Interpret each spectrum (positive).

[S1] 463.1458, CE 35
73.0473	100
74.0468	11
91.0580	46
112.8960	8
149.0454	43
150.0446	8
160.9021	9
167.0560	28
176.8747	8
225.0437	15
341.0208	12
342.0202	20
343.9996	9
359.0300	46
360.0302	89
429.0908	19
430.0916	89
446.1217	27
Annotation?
Reads as siloxane background ion. (p = 0.95). It comes off at 670 s.

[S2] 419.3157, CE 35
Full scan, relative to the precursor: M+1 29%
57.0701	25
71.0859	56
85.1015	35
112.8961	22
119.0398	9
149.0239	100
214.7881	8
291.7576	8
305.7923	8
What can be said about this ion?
Tentative formulas, best first: C26H43O4+ 0.79. Under C26H43O4+: fragment formulas: 149.0239 C8H5O3+, 85.1015 C6H13+, 71.0859 C5H11+, 57.0701 C4H9+. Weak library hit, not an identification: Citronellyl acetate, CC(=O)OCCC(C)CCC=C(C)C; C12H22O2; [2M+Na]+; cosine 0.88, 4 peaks. It comes off at 669 s.

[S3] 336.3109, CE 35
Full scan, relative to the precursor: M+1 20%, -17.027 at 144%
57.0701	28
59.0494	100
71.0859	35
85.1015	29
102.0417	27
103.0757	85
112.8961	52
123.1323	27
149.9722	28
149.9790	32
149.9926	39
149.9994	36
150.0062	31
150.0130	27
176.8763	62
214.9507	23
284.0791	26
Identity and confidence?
Ion C18H42NO4+, likely [M+NH4]+ of C18H38O4; structure open. Much of the strong signal is not assigned to this ion. It comes off at 670 s.

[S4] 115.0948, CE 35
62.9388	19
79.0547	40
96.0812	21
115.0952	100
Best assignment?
[M+H]+ of C6H11NO; best candidate, uncertain: Caprolactam, OC1=NCCCCC1. What was isolated is the M+1 isotope of that ion. (p = 0.68) The spectrum may be mixed. It comes off at 673 s.

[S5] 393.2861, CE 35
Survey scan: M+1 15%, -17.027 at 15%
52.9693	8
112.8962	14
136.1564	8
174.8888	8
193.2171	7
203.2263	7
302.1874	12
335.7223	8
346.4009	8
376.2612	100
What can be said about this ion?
[M+NH4]+ of C21H33N3O3; best candidate, uncertain: CC(C)(C)C(=O)Nc1cc(NC(=O)C(C)(C)C)cc(NC(=O)C(C)(C)C)c1. This scan alone may not settle the call. (p = 0.55). It comes off at 671 s.
Peaks:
m/z 376.2612 C21H34N3O3+ loss of NH3
Possible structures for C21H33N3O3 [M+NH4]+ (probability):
CC(C)(C)C(=O)Nc1cc(NC(=O)C(C)(C)C)cc(NC(=O)C(C)(C)C)c1: 0.55
not listed: 0.45

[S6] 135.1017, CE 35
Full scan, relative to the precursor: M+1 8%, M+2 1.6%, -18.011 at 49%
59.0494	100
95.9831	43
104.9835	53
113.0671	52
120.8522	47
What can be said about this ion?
Ion C6H15O3+, likely [M+H]+ of C6H14O3; structure open. Much of the strong signal is not assigned to this ion. It comes off at 668 s.

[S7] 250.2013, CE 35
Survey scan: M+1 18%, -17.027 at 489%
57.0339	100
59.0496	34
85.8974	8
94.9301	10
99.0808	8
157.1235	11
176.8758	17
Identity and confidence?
Ion formula probably C12H28NO4+. (p = 0.67). It comes off at 667 s.
Peaks:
m/z 157.1235 C9H17O2+ loss of C3H11NO2
m/z 99.0808 C6H11O+
m/z 59.0496 C3H7O+
m/z 57.0339 C3H5O+
Possible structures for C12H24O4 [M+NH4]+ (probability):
C=CCOCC(C)OCC(C)OCC(C)O: 0.31
2-[2-(2-prop-2-enoxypropoxy)propoxy]propan-1-ol, C=CCOC(C)COC(C)COC(C)CO: 0.05
not listed: 0.64

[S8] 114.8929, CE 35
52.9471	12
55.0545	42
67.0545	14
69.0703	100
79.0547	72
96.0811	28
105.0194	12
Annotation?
Not annotated. The spectrum may be mixed. It comes off at 671 s.

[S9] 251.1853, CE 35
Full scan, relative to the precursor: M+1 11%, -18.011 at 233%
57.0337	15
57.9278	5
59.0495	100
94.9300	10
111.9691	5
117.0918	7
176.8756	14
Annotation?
[M+H]+ of C12H26O5; best candidate, uncertain: Tetrapropylene glycol, CC(O)COC(C)COC(C)COC(C)CO. Class: Organooxygen compounds. (p = 0.53). It comes off at 669 s.
Peaks:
m/z 117.0918 C6H13O2+
m/z 59.0495 C3H7O+
m/z 57.0337 C3H5O+
Possible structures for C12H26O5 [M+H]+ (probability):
Tetrapropylene glycol, CC(O)COC(C)COC(C)COC(C)CO: 0.53
CC(O)COC(C)COCC(C)OCC(C)O: 0.06
1-[2-[2-(2-hydroxypropoxy)propoxy]propoxy]propan-2-ol, CC(O)COCC(C)OCC(C)OCC(C)O: 0.05
CC(O)COCC(C)OC(C)COCC(C)O: 0.05
3-[3-[3-(3-hydroxypropoxy)propoxy]propoxy]propan-1-ol, OCCCOCCCOCCCOCCCO: 0.05
not listed: 0.26

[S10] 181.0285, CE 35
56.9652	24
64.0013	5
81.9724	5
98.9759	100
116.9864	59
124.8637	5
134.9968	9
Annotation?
Reads as inorganic or metal-containing ion. (p = 0.80). It comes off at 673 s.

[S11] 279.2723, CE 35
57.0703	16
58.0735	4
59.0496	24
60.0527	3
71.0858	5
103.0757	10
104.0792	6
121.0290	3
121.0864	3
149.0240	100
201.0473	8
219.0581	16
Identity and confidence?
The ion is C15H36NO3+. What was isolated is the M+1 isotope of that ion. The spectrum may be mixed. It comes off at 672 s.

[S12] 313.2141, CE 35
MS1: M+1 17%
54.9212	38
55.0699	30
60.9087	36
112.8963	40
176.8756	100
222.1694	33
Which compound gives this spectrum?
The ion is C16H34KO3+. This ion alone may not settle the call. Much of the strong signal is not assigned to this ion. It comes off at 672 s.

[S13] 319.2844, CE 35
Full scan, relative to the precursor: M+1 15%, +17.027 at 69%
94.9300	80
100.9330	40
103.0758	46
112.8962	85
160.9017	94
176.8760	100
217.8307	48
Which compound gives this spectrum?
Ion formula probably C18H39O4+. This ion alone may not settle the call. Much of the strong signal is not assigned to this ion. It comes off at 669 s.

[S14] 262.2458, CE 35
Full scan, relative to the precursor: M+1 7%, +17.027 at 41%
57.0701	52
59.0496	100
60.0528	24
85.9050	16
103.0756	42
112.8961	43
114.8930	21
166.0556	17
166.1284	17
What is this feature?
Ion C15H33O3+, likely [M+H]+ of C15H32O3; structure open. What was isolated is the M+1 isotope of that ion. (p = 0.90). It comes off at 668 s.

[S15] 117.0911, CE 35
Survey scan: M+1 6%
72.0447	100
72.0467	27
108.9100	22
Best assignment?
Ion C6H13O2+, likely [M+H]+ of C6H12O2; structure open. Much of the strong signal is not assigned to this ion. It comes off at 670 s.

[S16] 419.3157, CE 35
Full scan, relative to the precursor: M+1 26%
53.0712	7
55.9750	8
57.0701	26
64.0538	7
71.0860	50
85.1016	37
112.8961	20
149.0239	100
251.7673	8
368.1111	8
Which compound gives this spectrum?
Tentative formulas, best first: C26H43O4+ 0.73. Top candidate: [M+H]+ of C26H42O4. Under C26H43O4+: main product ions: 149.0239 C8H5O3+, 85.1016 C6H13+, 71.0860 C5H11+, 57.0701 C4H9+. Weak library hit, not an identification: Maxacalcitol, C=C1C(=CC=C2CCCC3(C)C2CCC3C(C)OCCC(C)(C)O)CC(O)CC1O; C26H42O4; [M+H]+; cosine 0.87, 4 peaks. It comes off at 674 s.

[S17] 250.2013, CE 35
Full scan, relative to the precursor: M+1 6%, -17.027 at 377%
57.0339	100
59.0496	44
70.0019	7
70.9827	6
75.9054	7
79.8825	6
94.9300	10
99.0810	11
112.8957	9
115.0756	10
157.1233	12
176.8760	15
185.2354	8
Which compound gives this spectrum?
Ion formula probably C12H28NO4+. (p = 0.67). It comes off at 673 s.
Peaks:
m/z 157.1233 C9H17O2+ loss of C3H11NO2
m/z 115.0756 C6H11O2+
m/z 99.0810 C6H11O+
m/z 59.0496 C3H7O+
m/z 57.0339 C3H5O+
Possible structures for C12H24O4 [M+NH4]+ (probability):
C=CCOCC(C)OCC(C)OCC(C)O: 0.31
2-[2-(2-prop-2-enoxypropoxy)propoxy]propan-1-ol, C=CCOC(C)COC(C)COC(C)CO: 0.05
not listed: 0.64

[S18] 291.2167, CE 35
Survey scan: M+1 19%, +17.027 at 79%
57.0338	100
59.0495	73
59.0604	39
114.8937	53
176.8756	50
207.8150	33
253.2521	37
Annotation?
Ion formula probably C15H31O5+. Much of the strong signal is not assigned to this ion. It comes off at 671 s.

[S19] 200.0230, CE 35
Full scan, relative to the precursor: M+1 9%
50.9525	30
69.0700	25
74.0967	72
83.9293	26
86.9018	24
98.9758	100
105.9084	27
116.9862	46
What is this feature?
Reads as inorganic or metal-containing ion. (p = 0.80). It comes off at 669 s.

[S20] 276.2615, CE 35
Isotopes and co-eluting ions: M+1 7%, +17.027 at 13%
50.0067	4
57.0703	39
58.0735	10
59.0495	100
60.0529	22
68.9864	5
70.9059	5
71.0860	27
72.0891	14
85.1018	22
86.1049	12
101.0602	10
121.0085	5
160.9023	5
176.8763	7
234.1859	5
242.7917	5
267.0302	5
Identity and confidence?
Ion C16H35O3+, likely [M+H]+ of C16H34O3; structure open. What was isolated is the M+1 isotope of that ion. (p = 0.92). It comes off at 672 s.

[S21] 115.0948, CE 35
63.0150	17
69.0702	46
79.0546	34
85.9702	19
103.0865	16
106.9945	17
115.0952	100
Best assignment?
The ion is C6H12NO+. What was isolated is the M+1 isotope of that ion. (p = 0.98) The spectrum may be mixed. It comes off at 667 s.

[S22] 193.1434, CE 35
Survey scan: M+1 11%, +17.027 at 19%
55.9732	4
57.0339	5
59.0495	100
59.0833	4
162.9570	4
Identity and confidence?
Ion C9H21O4+, likely [M+H]+ of C9H20O4; structure open. (p = 0.80). It comes off at 669 s.
Peaks:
m/z 59.0495 C3H7O+
m/z 57.0339 C3H5O+
Possible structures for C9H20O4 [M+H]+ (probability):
1-[2-(1-hydroxypropoxy)propoxy]propan-1-ol, CCC(O)OCC(C)OC(O)CC: 0.37
2-[2-(2-hydroxypropoxy)propoxy]propan-1-ol, CC(O)COC(C)COC(C)CO: 0.19
not listed: 0.44

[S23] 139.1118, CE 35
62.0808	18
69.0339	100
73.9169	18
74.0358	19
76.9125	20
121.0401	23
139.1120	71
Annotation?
Ion C9H15O+, likely [M+H]+ of C9H14O; structure open. (p = 0.74). It comes off at 672 s.
Peaks:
m/z 139.1120 precursor
m/z 69.0339 C4H5O+ loss of C5H10
Possible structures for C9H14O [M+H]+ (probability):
Isophorone, CC1=CC(=O)CC(C)(C)C1: 0.34
not listed: 0.66

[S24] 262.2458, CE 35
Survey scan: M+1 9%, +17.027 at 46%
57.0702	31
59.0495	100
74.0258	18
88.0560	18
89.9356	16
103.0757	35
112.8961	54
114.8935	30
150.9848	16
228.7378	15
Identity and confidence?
The ion is C15H33O3+. What was isolated is the M+1 isotope of that ion. It comes off at 674 s.

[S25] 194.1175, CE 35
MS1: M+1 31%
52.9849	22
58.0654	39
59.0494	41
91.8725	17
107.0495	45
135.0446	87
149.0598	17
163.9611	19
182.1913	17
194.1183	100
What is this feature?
Losses from the precursor: C2H7N to 149.0598, C3H9N to 135.0446. It comes off at 669 s.

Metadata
Species: Vibrio cholerae
Acquired on: Thermo Fusion Orbitrap
Sample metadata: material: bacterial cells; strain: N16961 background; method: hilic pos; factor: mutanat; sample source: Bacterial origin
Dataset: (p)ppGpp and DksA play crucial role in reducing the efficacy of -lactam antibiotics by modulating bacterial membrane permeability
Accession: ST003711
